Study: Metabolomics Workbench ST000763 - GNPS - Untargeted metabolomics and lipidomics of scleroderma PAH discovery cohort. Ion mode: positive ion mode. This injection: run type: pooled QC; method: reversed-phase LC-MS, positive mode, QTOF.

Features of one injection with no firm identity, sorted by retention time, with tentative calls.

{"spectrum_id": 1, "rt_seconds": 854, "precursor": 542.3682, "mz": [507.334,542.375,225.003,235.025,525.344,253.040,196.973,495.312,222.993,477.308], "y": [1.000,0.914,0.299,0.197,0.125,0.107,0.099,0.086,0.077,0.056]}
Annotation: Mass differences fit NH3 to 525.344, H2O + NH3 to 507.334.

{"spectrum_id": 2, "rt_seconds": 884, "precursor": 388.2518, "mz": [388.256,371.227,371.319,328.076,129.056,88.112,100.113,89.061,286.911,241.171], "y": [1.000,0.942,0.403,0.203,0.170,0.130,0.097,0.088,0.082,0.081], "ion": ["precursor","C16H35O9+","","","","","","","",""]}
Annotation: [M+NH4]+ of C16H34O9; best candidate, uncertain: Octaethylene glycol, OCCOCCOCCOCCOCCOCCOCCOCCO. This scan alone may not settle the call. Confidence 0.55.
Structure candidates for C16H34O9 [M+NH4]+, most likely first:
- Octaethylene glycol, OCCOCCOCCOCCOCCOCCOCCOCCO 0.55
- something else 0.45

{"spectrum_id": 3, "rt_seconds": 890, "precursor": 208.1790, "mz": [208.181,166.133,124.087,107.059,149.062,166.097,148.945,166.062,84.085,166.967], "y": [1.000,0.529,0.467,0.137,0.056,0.047,0.045,0.035,0.025,0.024], "ion": ["precursor","C9H16N3+","C6H10N3+","","","","","","",""]}
Annotation: Likely formula C12H21N3 ([M+H]+, ion C12H22N3+). Confidence 0.88.

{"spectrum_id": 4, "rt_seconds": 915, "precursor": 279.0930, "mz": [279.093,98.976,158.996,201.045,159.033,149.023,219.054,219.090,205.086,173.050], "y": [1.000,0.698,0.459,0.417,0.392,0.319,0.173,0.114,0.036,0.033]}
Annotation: The ion is C18H16OP+. Much of the strong signal is not assigned to this ion.

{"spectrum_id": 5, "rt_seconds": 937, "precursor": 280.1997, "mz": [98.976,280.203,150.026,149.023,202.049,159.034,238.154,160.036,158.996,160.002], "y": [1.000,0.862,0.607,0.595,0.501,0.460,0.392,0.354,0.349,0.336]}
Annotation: Mass differences fit C3H6 to 238.154.

{"spectrum_id": 6, "rt_seconds": 940, "precursor": 210.1609, "mz": [210.160,126.067,168.112,168.981,127.955,168.075,109.039,151.087,193.146,150.939], "y": [1.000,0.374,0.275,0.125,0.076,0.063,0.055,0.036,0.027,0.024], "ion": ["precursor","C5H8N3O+","C8H14N3O+","","","","C5H5N2O+","C8H11N2O+","",""]}
Annotation: Ion formula probably C11H20N3O+. This scan alone may not settle the call. Confidence 0.72.

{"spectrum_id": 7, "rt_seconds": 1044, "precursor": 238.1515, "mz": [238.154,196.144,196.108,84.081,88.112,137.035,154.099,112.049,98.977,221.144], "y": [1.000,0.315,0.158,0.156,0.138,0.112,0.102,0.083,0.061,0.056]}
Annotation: Low-mass fragments fit 88.112 C5H14N+, 84.081 C5H10N+.

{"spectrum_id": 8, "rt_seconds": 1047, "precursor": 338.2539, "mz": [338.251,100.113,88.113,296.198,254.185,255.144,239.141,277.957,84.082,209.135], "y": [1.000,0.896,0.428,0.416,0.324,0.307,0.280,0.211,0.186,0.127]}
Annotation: Low-mass fragments fit 100.113 C6H14N+, 88.113 C5H14N+, 84.082 C5H10N+.

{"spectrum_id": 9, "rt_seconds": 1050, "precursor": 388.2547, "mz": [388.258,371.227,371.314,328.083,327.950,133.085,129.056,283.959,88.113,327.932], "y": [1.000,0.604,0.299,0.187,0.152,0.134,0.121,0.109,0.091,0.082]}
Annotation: Mass differences fit NH3 to 371.227. Low-mass fragments fit 88.113 C5H14N+.

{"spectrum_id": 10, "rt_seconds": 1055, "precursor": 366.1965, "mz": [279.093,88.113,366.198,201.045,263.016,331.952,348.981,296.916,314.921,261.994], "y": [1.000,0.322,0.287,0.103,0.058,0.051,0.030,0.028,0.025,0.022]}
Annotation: Tentative formulas, best first: C25H24N3+ (59% of fragment height). If C25H24N3+: fragment formulas: 279.093 C20H11N2+, 88.113 C5H14N+.

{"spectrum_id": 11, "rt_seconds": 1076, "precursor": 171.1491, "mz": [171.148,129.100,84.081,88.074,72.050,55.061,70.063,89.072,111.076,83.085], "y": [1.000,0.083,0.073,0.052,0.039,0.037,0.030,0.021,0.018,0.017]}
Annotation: Ion formula probably C9H19N2O+. This scan alone may not settle the call.

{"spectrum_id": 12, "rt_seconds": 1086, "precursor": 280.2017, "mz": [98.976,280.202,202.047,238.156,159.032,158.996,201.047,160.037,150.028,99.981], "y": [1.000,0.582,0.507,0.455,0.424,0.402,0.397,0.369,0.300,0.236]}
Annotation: Mass differences fit C3H6 to 238.156.

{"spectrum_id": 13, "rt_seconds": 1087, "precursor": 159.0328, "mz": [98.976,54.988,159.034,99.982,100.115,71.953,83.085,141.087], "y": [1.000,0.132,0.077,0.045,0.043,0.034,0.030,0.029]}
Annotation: Likely inorganic or metal-containing ion. Confidence 0.80.
